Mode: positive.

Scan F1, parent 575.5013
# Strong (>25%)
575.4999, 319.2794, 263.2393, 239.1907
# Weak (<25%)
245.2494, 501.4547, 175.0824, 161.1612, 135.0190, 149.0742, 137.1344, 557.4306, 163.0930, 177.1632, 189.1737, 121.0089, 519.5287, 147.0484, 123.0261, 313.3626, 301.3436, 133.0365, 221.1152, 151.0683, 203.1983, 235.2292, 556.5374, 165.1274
The ion is C37H67O4+. A better scan would help confirm this. Much of the strong signal is not assigned to this ion. Observed at 892 s.

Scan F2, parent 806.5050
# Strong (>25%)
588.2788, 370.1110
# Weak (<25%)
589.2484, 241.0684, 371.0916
Ion formula probably C48H69N3NaO6+. A better scan would help confirm this. Observed at 853 s.

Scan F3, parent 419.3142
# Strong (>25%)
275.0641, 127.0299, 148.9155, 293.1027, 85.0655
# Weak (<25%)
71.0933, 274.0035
The ion is C26H43O4+. A better scan would help confirm this. Much of the strong signal is not assigned to this ion. Observed at 896 s.

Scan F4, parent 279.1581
# Strong (>25%)
149.0230 [C8H5O3+ (C8H18O lost)]
[M+H]+ of C16H22O4; a weak lead is Dibutyl phthalate, CCCCOC(=O)c1ccccc1C(=O)OCCCC or something close to it. Class: Benzene and substituted derivatives. Confidence 0.52. Observed at 867 s.
Ranked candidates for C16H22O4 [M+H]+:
Dibutyl phthalate, CCCCOC(=O)c1ccccc1C(=O)OCCCC: 0.52
Diisobutyl phthalate, CC(C)COC(=O)c1ccccc1C(=O)OCC(C)C: 0.07
MEHP, CCCCC(CC)COC(=O)c1ccccc1C(=O)O: 0.05
other: 0.36

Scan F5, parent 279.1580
# Strong (>25%)
149.0232 [C8H5O3+ (C8H18O lost)]
Ion C16H23O4+, likely [M+H]+ of C16H22O4; structure open. Class: Benzene and substituted derivatives. Confidence 0.81. Observed at 887 s.
Ranked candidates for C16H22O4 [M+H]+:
Dibutyl phthalate, CCCCOC(=O)c1ccccc1C(=O)OCCCC: 0.27
Diisobutyl phthalate, CC(C)COC(=O)c1ccccc1C(=O)OCC(C)C: 0.07
Octyl hydrogen phthalate, CCCCCCCCOC(=O)c1ccccc1C(=O)O: 0.07
other: 0.59

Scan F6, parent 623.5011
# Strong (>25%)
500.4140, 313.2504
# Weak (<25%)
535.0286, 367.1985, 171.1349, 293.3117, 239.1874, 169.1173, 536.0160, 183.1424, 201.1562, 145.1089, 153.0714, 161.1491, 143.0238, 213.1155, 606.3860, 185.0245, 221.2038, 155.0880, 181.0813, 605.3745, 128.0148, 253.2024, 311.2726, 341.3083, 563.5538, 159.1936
The ion is C41H67O4+. A better scan would help confirm this. Much of the strong signal is not assigned to this ion. Observed at 863 s.

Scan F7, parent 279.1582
# Strong (>25%)
149.0230 [C8H5O3+ (C8H18O lost)]
[M+H]+ of C16H22O4; a weak lead is Dibutyl phthalate, CCCCOC(=O)c1ccccc1C(=O)OCCCC or something close to it. Class: Benzene and substituted derivatives. Confidence 0.52. Observed at 877 s.
Ranked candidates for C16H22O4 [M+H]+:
Dibutyl phthalate, CCCCOC(=O)c1ccccc1C(=O)OCCCC: 0.52
Diisobutyl phthalate, CC(C)COC(=O)c1ccccc1C(=O)OCC(C)C: 0.07
MEHP, CCCCC(CC)COC(=O)c1ccccc1C(=O)O: 0.05
other: 0.36

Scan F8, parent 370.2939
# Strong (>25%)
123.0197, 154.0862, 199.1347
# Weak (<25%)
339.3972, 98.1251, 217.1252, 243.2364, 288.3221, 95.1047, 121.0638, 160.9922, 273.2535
Ion formula probably C21H40NO4+. Observed at 897 s.

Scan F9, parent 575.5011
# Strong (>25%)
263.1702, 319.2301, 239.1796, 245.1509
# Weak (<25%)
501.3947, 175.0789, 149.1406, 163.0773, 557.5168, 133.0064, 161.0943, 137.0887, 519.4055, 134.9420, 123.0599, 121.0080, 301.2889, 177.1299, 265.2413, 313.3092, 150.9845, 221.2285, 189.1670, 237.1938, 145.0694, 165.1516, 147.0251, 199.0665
Ion formula probably C37H67O4+. Much of the strong signal is not assigned to this ion. Observed at 882 s.

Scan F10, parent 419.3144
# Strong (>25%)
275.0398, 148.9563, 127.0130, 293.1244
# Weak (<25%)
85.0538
The ion is C26H43O4+. A better scan would help confirm this. Much of the strong signal is not assigned to this ion. Observed at 876 s.

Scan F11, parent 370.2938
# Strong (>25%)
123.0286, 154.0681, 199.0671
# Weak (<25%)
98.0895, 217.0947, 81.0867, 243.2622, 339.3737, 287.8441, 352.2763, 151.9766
Ion formula probably C21H40NO4+. A better scan would help confirm this. Much of the strong signal is not assigned to this ion. Observed at 853 s.

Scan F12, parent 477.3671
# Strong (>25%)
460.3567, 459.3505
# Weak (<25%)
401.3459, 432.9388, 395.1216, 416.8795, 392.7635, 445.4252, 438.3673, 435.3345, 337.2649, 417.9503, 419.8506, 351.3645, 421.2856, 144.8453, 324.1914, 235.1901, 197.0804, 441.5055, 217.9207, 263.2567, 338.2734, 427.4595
Ion formula probably C28H49N2O4+. Much of the strong signal is not assigned to this ion. Observed at 879 s.

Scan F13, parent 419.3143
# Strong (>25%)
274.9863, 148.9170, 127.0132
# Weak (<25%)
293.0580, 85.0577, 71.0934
Ion formula probably C26H43O4+. A better scan would help confirm this. Much of the strong signal is not assigned to this ion. Observed at 866 s.

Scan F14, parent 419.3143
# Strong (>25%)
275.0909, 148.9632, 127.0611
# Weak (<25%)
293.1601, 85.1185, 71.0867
Ion formula probably C26H43O4+. A better scan would help confirm this. Much of the strong signal is not assigned to this ion. Observed at 856 s.

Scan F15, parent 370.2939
# Strong (>25%)
123.0646 [C4H11O4+], 154.1327, 199.0479
# Weak (<25%)
217.1134, 339.3101, 203.2380, 98.1243, 149.0229, 135.0604, 352.4204, 311.3798, 161.0784, 259.2511
Ion formula probably C21H40NO4+. A better scan would help confirm this. Confidence 0.74. Observed at 867 s.

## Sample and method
Source: Homo sapiens
MS platform: LTQ Velos ETD
Clinical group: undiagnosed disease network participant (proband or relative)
Material: blood plasma
Method: LC-MS/MS lipidomics positive mode
Study: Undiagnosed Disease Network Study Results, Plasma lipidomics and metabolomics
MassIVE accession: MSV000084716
